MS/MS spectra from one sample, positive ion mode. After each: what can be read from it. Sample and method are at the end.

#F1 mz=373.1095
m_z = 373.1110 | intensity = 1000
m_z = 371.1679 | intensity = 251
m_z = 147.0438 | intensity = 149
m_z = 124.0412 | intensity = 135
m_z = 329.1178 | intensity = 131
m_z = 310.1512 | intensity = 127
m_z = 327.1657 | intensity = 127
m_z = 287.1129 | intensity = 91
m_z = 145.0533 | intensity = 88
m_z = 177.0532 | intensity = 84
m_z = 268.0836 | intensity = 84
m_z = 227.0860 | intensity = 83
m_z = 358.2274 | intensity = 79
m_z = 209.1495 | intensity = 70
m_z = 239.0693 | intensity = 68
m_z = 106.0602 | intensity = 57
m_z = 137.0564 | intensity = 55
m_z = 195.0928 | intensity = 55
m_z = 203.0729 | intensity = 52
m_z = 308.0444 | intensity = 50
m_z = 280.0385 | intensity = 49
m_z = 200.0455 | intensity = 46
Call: Tentative composition C14H22NaO10+. A better scan would help confirm this. Retention time: 1.5 min.

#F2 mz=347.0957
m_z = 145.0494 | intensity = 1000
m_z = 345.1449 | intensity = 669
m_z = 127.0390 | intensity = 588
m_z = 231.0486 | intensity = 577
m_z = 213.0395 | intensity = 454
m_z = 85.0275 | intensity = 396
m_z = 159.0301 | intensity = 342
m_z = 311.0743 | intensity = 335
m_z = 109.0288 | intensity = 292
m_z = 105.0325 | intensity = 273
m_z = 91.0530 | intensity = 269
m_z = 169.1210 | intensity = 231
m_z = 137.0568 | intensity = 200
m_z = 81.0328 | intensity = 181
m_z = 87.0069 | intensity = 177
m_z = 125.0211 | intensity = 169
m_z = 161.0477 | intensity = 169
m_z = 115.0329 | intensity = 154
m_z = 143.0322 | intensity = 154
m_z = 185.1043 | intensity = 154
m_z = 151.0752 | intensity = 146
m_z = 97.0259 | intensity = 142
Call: Precursor loses 2 H2O to 311.0743. By mass alone: 109.0288 C6H5O2+, 87.0069 C3H3O3+. Retention time: 1.5 min.

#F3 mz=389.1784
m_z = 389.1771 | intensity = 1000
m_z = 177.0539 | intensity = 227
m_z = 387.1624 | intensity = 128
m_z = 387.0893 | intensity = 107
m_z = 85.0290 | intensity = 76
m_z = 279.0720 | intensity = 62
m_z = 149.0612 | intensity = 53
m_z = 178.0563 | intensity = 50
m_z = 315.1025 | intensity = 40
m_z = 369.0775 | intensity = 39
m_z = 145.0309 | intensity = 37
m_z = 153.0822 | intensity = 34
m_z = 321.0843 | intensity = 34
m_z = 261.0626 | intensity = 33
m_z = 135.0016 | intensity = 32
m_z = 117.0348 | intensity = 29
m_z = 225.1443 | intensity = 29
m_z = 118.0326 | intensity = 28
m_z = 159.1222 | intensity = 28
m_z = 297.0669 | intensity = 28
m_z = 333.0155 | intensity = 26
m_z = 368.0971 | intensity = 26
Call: By mass alone: 85.0290 C4H5O2+. Retention time: 1.5 min.

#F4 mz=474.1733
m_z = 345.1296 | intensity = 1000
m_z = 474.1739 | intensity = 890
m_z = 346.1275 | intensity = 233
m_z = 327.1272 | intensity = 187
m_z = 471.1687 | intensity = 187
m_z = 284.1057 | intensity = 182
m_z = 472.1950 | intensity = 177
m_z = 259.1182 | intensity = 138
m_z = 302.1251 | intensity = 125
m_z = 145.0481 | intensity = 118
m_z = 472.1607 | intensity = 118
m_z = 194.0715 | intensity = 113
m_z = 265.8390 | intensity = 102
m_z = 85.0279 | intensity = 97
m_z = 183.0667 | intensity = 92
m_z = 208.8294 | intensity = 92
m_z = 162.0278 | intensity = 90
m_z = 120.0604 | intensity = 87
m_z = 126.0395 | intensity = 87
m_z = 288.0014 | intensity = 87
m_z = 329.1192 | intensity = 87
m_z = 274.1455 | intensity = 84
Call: [M+H]+ of C20H23N7O7; best candidate, uncertain: Folinic acid, Nc1nc(=O)c2c([nH]1)NCC(CNc1ccc(C(=O)NC(CCC(=O)O)C(=O)O)cc1)N2C=O. A better scan would help confirm this. Retention time: 1.5 min.
Annotated peaks: m/z 85.0279 C4H5O2+ | m/z 145.0481 C6H9O4+ | m/z 162.0278 C7H4N3O2+ | m/z 327.1272 C13H19N4O6+ loss of C7H5N3O | m/z 345.1296 C15H17N6O4+ loss of C5H7NO3 | m/z 474.1739 C20H24N7O7+ (precursor)
Possible structures for C20H23N7O7 [M+H]+ (probability): 0.52 Folinic acid, Nc1nc(=O)c2c([nH]1)NCC(CNc1ccc(C(=O)NC(CCC(=O)O)C(=O)O)cc1)N2C=O | 0.03 CN1C(=O)c2nc(N)nc(=O)n2CC1CNc1ccc(C(=O)NC(CCC(=O)O)C(=O)O)cc1 | 0.45 not listed

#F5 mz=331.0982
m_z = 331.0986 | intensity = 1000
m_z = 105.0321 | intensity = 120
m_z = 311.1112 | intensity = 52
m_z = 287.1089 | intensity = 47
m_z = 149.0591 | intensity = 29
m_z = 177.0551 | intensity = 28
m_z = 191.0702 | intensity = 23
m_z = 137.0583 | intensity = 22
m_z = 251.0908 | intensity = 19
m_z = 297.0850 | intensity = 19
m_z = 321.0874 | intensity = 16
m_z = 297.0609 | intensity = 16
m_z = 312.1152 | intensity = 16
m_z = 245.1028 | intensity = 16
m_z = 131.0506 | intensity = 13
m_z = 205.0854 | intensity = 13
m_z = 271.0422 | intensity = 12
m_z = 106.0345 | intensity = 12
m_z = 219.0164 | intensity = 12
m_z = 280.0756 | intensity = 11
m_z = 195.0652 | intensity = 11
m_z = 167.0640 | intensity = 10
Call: Tentative composition C12H20NaO9+. Another ion of the same compound would help confirm this. Retention time: 1.5 min.
Annotated peaks: m/z 105.0321 C7H5O+ | m/z 137.0583 C8H9O2+ loss of C4H11NaO7 | m/z 149.0591 C9H9O2+ loss of C3H11NaO7 | m/z 191.0702 C11H11O3+ loss of CH9NaO6 | m/z 195.0652 C10H11O4+ loss of C2H9NaO5 | m/z 271.0422 C9H12NaO8+ loss of C3H8O | m/z 287.1089 C11H20NaO7+ loss of CO2 | m/z 331.0986 C12H20NaO9+ (precursor)

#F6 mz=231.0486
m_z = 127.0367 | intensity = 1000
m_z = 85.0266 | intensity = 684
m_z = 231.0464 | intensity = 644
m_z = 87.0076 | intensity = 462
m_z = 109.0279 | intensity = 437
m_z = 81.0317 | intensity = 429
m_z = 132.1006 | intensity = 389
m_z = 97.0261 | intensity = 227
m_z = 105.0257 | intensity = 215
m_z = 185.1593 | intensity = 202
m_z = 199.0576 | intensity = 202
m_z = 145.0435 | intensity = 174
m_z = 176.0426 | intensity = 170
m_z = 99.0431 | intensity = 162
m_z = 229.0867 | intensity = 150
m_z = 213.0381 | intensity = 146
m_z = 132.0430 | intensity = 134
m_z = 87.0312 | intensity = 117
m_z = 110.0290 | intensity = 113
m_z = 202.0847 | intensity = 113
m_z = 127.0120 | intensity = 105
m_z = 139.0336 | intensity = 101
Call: Tentative composition C9H11O7+. A better scan would help confirm this. Retention time: 1.5 min.
Annotated peaks: m/z 81.0317 C5H5O+ loss of C4H6O6 | m/z 85.0266 C4H5O2+ loss of C5H6O5 | m/z 87.0076 C3H3O3+ loss of C6H8O4 | m/z 99.0431 C5H7O2+ loss of C4H4O5 | m/z 109.0279 C6H5O2+ loss of C3H6O5 | m/z 127.0367 C6H7O3+ loss of C3H4O4 | m/z 213.0381 C9H9O6+ loss of H2O | m/z 231.0464 C9H11O7+ (precursor)

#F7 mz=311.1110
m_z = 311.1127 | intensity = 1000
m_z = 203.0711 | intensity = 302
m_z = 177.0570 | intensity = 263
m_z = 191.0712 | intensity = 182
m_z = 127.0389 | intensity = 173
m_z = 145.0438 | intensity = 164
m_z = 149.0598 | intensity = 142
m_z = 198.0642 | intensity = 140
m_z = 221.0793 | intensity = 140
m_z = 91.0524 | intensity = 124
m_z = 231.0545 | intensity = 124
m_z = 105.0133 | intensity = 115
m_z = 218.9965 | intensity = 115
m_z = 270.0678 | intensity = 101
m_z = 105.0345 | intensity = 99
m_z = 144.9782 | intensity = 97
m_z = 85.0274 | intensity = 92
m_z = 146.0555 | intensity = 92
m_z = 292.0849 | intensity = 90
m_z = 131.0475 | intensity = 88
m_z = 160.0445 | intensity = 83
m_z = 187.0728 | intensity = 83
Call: Tentative composition C15H19O7+. A better scan would help confirm this. Retention time: 1.5 min.

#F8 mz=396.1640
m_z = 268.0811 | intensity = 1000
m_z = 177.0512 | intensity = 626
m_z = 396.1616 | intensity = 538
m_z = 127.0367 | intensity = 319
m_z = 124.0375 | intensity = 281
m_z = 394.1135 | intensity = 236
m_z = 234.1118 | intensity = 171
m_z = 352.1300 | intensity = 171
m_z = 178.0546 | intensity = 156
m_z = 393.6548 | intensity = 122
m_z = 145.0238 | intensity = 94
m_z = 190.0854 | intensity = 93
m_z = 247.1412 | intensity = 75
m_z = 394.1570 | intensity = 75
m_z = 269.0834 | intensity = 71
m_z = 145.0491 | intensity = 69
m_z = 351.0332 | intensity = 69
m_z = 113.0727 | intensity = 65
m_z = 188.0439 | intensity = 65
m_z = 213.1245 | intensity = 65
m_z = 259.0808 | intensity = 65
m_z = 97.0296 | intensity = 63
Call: Ion C19H26NO8+, likely [M+H]+ of C19H25NO8; structure open. A better scan would help confirm this. Retention time: 1.6 min.
Annotated peaks: m/z 124.0375 C6H6NO2+ | m/z 127.0367 C6H7O3+ | m/z 145.0491 C6H9O4+ | m/z 190.0854 C11H12NO2+ | m/z 213.1245 C15H17O+ loss of C4H9NO7 | m/z 234.1118 C13H16NO3+ loss of C6H10O5 | m/z 259.0808 C11H15O7+ loss of C8H11NO | m/z 268.0811 C12H14NO6+ loss of C7H12O2 | m/z 396.1616 C19H26NO8+ (precursor)

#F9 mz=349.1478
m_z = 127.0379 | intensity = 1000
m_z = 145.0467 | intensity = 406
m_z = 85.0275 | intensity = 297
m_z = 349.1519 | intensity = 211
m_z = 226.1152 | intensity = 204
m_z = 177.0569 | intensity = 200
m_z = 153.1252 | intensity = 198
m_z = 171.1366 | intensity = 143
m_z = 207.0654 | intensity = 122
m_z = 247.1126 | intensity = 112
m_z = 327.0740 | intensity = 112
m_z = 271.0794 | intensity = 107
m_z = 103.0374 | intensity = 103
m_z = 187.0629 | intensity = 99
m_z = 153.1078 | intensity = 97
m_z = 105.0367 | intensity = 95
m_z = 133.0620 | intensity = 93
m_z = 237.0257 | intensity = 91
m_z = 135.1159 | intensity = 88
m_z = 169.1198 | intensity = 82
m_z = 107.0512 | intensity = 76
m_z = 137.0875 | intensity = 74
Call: By mass alone: 135.1159 C10H15+, 103.0374 C4H7O3+. Retention time: 1.8 min.

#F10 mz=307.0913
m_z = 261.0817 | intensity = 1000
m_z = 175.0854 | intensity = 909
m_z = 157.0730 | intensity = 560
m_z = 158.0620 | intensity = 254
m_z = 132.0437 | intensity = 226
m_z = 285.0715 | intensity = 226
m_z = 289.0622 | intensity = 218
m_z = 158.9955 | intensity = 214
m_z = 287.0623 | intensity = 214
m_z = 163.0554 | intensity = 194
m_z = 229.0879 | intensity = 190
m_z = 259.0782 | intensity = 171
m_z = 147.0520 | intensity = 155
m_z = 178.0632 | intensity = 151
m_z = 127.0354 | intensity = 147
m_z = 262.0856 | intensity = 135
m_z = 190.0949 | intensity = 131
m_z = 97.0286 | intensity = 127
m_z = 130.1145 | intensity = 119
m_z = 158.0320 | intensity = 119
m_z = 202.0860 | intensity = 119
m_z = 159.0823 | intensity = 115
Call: The ion is C14H15N2O6+. A better scan would help confirm this. Retention time: 1.8 min.

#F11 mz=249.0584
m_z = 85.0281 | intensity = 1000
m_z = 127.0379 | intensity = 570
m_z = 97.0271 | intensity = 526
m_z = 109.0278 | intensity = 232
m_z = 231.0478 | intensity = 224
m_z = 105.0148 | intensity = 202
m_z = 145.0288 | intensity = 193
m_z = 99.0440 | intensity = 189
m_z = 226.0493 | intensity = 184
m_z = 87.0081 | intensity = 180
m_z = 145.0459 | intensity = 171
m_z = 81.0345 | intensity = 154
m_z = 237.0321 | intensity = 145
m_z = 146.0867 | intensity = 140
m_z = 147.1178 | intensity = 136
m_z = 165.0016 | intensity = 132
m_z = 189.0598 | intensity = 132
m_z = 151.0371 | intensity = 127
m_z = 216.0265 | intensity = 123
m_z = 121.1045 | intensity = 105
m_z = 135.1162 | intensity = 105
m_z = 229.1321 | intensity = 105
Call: [M+H-H2O]+ of C9H14O9; a weak lead is O=C(O)CC(=O)OCC1OC(O)C(O)C(O)C1O or something close to it. A better scan would help confirm this. Retention time: 2.0 min.
Annotated peaks: m/z 81.0345 C5H5O+ loss of C4H8O7 | m/z 85.0281 C4H5O2+ loss of C5H8O6 | m/z 87.0081 C3H3O3+ loss of C6H10O5 | m/z 97.0271 C5H5O2+ loss of C4H8O6 | m/z 99.0440 C5H7O2+ loss of C4H6O6 | m/z 109.0278 C6H5O2+ loss of C3H8O6 | m/z 127.0379 C6H7O3+ loss of C3H6O5 | m/z 151.0371 C8H7O3+ loss of CH6O5 | m/z 165.0016 C4H5O7+ loss of C5H8O | m/z 231.0478 C9H11O7+ loss of H2O
Possible structures for C9H14O9 [M+H-H2O]+ (probability): 0.52 O=C(O)CC(=O)OCC1OC(O)C(O)C(O)C1O | 0.03 O=CC(O)C(O)C(O)C(O)COC(=O)CC(=O)O | 0.45 not listed

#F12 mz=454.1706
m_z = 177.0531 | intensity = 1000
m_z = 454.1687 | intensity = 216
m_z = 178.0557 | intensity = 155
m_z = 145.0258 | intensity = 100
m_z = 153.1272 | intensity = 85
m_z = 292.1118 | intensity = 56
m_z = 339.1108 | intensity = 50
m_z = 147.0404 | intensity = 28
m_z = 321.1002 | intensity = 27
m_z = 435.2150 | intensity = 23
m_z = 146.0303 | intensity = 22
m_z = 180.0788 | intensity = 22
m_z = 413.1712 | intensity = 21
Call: The ion is C21H28NO10+. A better scan would help confirm this. Retention time: 2.1 min.
Annotated peaks: m/z 153.1272 C10H17O+ | m/z 177.0531 C10H9O3+ | m/z 454.1687 C21H28NO10+ (precursor)

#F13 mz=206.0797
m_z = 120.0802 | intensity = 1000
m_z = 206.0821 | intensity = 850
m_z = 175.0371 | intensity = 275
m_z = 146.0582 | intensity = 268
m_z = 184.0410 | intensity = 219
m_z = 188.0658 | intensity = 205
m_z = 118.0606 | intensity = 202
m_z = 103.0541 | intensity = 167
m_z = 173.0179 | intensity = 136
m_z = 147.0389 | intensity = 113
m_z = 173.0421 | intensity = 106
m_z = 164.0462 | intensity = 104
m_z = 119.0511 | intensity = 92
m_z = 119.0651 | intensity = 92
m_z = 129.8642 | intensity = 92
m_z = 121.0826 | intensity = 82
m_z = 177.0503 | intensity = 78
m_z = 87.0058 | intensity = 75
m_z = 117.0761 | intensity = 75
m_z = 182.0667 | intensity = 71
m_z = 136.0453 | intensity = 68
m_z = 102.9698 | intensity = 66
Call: Candidate ion formulas, none certain: C11H12NO3+, score 0.82. The first would be C11H11NO3 as [M+H]+. Assuming C11H12NO3+: peaks explained: 175.0371 C10H7O3+, 146.0582 C9H8NO+, 120.0802 C8H10N+, 103.0541 C8H7+, 87.0058 C3H3O3+. Precursor loses CH5N to 175.0371, C2H4O2 to 146.0582. Retention time: 2.2 min.

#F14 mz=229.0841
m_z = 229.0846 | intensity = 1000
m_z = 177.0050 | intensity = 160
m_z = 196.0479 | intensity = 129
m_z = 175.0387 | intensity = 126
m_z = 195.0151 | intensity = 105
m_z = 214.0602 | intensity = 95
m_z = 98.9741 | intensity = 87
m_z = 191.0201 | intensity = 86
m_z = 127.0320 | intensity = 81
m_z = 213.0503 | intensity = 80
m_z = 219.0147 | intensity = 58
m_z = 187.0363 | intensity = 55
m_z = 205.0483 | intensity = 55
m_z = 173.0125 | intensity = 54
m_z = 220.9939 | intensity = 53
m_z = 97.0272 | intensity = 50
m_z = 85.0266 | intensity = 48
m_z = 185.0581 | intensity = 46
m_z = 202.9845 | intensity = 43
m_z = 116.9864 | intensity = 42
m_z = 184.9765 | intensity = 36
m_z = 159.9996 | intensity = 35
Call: The ion is C14H13O3+. A better scan would help confirm this. Retention time: 2.2 min.

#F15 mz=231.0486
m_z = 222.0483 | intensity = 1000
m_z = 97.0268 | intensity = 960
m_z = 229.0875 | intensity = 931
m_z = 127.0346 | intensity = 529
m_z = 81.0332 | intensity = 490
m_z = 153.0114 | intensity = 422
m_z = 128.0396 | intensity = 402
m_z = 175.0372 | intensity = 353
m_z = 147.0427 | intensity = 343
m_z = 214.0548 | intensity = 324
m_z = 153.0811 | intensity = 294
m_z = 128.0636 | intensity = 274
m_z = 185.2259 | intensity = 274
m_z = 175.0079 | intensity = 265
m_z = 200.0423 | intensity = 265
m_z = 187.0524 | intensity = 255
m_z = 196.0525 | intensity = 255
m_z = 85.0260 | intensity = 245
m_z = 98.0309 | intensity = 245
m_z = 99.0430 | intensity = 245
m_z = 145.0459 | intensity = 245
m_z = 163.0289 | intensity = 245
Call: Tentative composition C9H11O7+. Another ion of the same compound would help confirm this. Retention time: 2.3 min.

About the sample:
Organism: Citrus sinensis
MS platform: maXis 4G
Preparation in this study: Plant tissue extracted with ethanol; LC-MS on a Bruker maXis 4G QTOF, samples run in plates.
Sample metadata: strain: Valencia; material: Roots; hlb disease rating: 3; genotype: rootstock: Swingle
Dataset: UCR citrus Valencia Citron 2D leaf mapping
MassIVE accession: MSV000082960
